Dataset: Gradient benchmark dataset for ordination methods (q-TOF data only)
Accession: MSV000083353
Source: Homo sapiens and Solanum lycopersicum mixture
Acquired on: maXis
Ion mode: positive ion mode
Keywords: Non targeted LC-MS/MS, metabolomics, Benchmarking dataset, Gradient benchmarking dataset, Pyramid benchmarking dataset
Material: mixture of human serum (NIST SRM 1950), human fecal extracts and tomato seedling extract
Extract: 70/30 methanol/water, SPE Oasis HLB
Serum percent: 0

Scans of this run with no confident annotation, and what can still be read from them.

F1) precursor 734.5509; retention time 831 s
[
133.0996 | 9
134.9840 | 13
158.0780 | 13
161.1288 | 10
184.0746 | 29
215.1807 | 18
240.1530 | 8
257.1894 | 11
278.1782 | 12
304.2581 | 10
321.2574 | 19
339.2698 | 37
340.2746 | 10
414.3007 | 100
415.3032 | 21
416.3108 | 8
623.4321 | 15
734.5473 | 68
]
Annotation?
Fragments with one fitting formula: 161.1288 C7H17N2O2+.

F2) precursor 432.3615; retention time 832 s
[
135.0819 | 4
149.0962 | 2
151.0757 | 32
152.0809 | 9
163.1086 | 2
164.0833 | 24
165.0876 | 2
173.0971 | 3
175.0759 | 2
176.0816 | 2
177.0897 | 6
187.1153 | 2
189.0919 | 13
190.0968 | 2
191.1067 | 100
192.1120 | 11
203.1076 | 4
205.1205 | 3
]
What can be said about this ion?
Formula candidates: C24H51NO3P+ 0.11. Fragments with one fitting formula: 151.0757 C9H11O2+.

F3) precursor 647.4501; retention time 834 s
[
119.0854 | 4 = C9H11+
135.0822 | 3
147.1140 | 3
207.1373 | 3 = C13H19O2+
239.2433 | 3
313.2727 | 8 = C19H37O3+
335.1838 | 58
336.1903 | 11
337.2057 | 6
337.2745 | 3 = C21H37O3+
391.1650 | 3
391.2139 | 32
392.2117 | 9
519.4070 | 5
520.3986 | 4
645.4214 | 6
645.4877 | 17
647.4498 | 100 = precursor
]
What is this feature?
Ion C36H64NaO8+, likely [M+Na]+ of C36H64O8; structure open. This scan alone may not settle the call. Estimated probability 0.72.

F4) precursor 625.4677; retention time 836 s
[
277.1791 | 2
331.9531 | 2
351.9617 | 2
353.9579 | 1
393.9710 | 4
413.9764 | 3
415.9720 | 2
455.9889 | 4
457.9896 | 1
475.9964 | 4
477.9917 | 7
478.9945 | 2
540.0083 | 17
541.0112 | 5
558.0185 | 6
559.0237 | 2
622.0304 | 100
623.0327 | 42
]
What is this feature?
Tentative composition C36H65O8+. Another ion of the same compound would help confirm this. Some main peaks are unassigned, so the spectrum may be mixed.

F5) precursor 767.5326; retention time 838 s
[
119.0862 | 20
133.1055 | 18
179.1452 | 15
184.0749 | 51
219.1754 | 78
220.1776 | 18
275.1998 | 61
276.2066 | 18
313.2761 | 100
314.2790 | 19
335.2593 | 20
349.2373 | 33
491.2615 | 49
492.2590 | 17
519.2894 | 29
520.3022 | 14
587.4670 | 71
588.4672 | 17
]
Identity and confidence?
Losses from the precursor: C6H12O6 to 587.4670. Fragments with one fitting formula: 119.0862 C9H11+.

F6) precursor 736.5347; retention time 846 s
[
134.9813 | 1
320.2564 | 1 = C18H35NNaO2+
482.3028 | 1
556.4620 | 1
574.4803 | 1 = C34H65NNaO4+
621.4791 | 1
623.4423 | 1
736.5302 | 100 = precursor
]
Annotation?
Tentatively the lipid HexCer 34:2;O3 (C40H75NO9, [M+Na]+). Estimated probability 0.59.

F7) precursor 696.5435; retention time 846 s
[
94.0637 | 2
121.1055 | 3
135.1182 | 2
233.2282 | 3
245.2274 | 3
250.2527 | 13 = C17H32N+
262.2530 | 100 = C18H32N+
263.2555 | 15
264.2639 | 3
272.2585 | 3
280.2642 | 7 = C18H34NO+
281.2653 | 3
516.4758 | 9 = C34H62NO2+
517.4892 | 4
518.4906 | 4
534.4916 | 4
552.5421 | 3
622.0233 | 4
]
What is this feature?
Ion C40H74NO8+, likely [M+H]+ of C40H73NO8; structure open. Class: Sphingolipids. This scan alone may not settle the call. Estimated probability 0.83.

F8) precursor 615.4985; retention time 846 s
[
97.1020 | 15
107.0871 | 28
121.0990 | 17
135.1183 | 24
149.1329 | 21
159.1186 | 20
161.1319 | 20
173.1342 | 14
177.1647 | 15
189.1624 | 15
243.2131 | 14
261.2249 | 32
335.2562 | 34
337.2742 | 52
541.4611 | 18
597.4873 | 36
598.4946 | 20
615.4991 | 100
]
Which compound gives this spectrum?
Ion formula C39H67O5+; adduct and structure open. This scan alone may not settle the call.

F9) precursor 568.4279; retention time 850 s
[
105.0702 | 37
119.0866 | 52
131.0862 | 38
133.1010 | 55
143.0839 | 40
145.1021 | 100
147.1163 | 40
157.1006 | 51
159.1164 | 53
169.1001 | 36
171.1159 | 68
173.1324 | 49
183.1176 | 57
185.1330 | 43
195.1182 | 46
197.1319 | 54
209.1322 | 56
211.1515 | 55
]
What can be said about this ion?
Fragments with one fitting formula: 173.1324 C13H17+, 159.1164 C12H15+, 157.1006 C12H13+, 147.1163 C11H15+, 133.1010 C10H13+, 131.0862 C10H11+, 105.0702 C8H9+.

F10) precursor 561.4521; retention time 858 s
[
107.0876 | 19
121.1032 | 27
133.0996 | 17
135.1174 | 25 = C10H15+
149.1326 | 22 = C11H17+
159.1169 | 22 = C12H15+
161.1339 | 17
173.1320 | 19 = C13H17+
215.1800 | 44 = C16H23+
219.2098 | 17 = C16H27+
233.1900 | 39 = C16H25O+
247.1336 | 31 = C15H19O3+
303.1583 | 37 = C18H23O4+
307.2258 | 44 = C19H31O3+
311.2583 | 58 = C19H35O3+
543.4387 | 29 = C35H59O4+ loss of H2O
559.3982 | 100
561.4490 | 51 = precursor
]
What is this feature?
Ion formula C35H61O5+; adduct and structure open. Class: Glycerolipids. Estimated probability 0.96.

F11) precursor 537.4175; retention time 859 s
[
93.0706 | 21 = C7H9+
105.0684 | 19
107.0873 | 13
119.0869 | 28
121.0665 | 11
143.0838 | 12
145.1032 | 16
147.1178 | 43 = C11H15+
148.1227 | 11
161.1271 | 13
171.1189 | 34
207.1387 | 39 = C13H19O2+
257.2474 | 16 = C16H33O2+
281.1746 | 42 = C16H25O4+
282.2807 | 11
313.2747 | 100 = C19H37O3+
519.4083 | 17
520.3996 | 13
]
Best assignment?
Tentative composition C32H57O6+. Estimated probability 0.80.

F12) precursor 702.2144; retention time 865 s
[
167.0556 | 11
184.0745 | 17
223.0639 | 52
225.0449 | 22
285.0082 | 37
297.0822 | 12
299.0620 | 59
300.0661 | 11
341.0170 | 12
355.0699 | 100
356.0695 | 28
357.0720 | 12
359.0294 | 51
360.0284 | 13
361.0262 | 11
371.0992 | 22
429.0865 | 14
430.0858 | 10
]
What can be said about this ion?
Reads as siloxane background ion. Estimated probability 0.95.

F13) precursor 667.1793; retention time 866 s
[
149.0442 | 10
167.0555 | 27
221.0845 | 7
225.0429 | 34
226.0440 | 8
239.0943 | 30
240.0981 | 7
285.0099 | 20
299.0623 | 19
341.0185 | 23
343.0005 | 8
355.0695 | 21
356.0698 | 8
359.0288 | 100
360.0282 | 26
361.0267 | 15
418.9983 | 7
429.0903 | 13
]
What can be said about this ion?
Reads as siloxane background ion. Estimated probability 0.95.

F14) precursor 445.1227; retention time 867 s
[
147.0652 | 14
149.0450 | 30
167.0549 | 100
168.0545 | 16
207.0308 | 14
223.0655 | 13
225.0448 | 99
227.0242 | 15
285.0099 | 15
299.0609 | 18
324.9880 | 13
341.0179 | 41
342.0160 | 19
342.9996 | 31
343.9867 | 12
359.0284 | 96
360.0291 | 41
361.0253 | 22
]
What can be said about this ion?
Reads as siloxane background ion. Estimated probability 0.95.

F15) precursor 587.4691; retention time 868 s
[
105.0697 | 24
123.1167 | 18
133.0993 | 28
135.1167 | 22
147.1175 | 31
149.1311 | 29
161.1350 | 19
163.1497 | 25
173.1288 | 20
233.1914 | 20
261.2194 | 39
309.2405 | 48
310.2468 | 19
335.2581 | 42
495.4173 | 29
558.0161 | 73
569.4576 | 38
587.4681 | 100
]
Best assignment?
Ion formula C37H63O5+; adduct and structure open.

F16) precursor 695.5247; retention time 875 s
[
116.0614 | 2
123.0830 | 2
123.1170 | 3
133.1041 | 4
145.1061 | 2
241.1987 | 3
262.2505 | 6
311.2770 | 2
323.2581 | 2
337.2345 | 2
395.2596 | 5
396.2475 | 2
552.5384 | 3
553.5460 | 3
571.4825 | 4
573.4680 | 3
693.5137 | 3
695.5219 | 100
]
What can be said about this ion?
Tentative composition C42H72NaO6+.

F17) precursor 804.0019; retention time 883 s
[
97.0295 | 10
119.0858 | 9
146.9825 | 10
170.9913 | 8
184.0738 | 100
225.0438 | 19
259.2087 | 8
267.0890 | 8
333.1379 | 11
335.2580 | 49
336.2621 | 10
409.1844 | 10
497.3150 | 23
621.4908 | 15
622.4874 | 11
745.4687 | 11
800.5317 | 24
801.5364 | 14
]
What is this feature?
Fragments with one fitting formula: 119.0858 C9H11+.

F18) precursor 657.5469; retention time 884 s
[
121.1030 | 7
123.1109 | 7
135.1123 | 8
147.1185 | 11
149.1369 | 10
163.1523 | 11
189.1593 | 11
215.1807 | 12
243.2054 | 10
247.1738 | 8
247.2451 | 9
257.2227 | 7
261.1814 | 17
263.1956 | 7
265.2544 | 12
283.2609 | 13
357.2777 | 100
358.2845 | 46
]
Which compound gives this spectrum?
Ion formula C42H73O5+; adduct and structure open. This scan alone may not settle the call.

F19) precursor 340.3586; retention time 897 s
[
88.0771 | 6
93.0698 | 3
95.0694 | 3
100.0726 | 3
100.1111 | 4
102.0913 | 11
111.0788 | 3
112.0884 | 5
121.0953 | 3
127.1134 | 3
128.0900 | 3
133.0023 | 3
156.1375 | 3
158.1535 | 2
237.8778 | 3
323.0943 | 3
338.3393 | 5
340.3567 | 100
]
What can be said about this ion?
Tentative composition C22H46NO+. This scan alone may not settle the call.

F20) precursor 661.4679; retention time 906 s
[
123.0974 | 5
137.0582 | 12 = C6H10NaO2+
138.0629 | 5
149.1352 | 7
159.1232 | 6
163.1068 | 6
175.1513 | 7
247.1356 | 8
264.2616 | 7
293.2552 | 7
335.2692 | 8
336.1932 | 7 = C19H28O5+•
349.1989 | 52 = C18H30NaO5+
405.2254 | 21 = C21H34NaO6+
547.4304 | 5
561.4501 | 6
659.5341 | 8
661.4678 | 100 = precursor
]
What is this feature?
Tentative composition C37H66NaO8+. Estimated probability 0.74.

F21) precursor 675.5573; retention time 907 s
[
135.1157 | 6
147.1153 | 7
149.1331 | 6 = C11H17+
175.1474 | 8 = C13H19+
181.1227 | 6 = C11H17O2+
195.1368 | 6
215.1773 | 6
221.1549 | 8
247.1700 | 12 = C16H23O2+
247.2399 | 9
261.1861 | 7 = C17H25O2+
265.2519 | 8 = C18H33O+
275.2003 | 7 = C18H27O2+
283.2598 | 9
311.2691 | 6
339.2674 | 11 = C24H35O+
357.2797 | 100 = C24H37O2+
358.2823 | 22
]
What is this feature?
Ion C42H75O6+, likely [M+H]+ of C42H74O6; structure open. Class: Steroids and steroid derivatives. Estimated probability 0.87.
Candidates for C42H74O6 [M+H]+, with the chance of each: CCCCCCC(O)CCCCCCCCCCC(=O)OC1CCC2(C)C(CCC3C2CC(O)C2(C)C(C(C)CCC(=O)O)CCC32)C1 (in silico): 0.08 | CCCCCCC(O)CCCCCCCCCCC(=O)OC1CCC2(C)C(C1)CC(O)C1C2CCC2(C)C(C(C)CCC(=O)O)CCC12 (in silico): 0.06 | something else: 0.86

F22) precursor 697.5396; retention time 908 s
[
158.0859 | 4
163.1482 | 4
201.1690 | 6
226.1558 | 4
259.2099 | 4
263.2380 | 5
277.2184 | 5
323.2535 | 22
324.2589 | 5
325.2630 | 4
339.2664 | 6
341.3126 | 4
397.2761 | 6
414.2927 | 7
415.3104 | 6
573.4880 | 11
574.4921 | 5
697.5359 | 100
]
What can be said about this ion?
Tentative composition C42H74NaO6+. This scan alone may not settle the call.

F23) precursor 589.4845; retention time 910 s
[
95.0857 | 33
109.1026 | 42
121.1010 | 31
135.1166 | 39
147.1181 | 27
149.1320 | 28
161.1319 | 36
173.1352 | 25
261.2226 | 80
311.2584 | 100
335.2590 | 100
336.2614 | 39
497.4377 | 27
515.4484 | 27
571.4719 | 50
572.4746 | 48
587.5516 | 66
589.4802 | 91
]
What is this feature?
Ion C37H65O5+, likely [M+H]+ of C37H64O5; structure open.

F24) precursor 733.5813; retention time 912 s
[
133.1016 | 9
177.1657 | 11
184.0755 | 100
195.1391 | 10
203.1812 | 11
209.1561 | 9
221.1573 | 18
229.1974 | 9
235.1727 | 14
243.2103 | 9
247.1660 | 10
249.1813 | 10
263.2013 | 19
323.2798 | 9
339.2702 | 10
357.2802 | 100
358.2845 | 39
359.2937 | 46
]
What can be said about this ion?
Fragments with one fitting formula: 133.1016 C10H13+.

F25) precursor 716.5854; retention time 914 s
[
109.1032 | 12
121.1015 | 8 = C9H13+
135.1183 | 13
151.1124 | 9 = C10H15O+
158.0824 | 10
177.1265 | 10 = C12H17O+
184.0740 | 14 = C9H12O4+•
213.1711 | 8
229.1962 | 9 = C17H25+
245.1929 | 9
263.1916 | 9
323.2717 | 51
341.2838 | 51 = C24H37O+
342.2814 | 13
416.3155 | 100 = C26H42NO3+
417.3222 | 27 = C23H45O6+
418.3254 | 16
604.4591 | 9 = C36H62NO6+
]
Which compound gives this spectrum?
Tentative composition C44H78NO6+. Estimated probability 0.55.
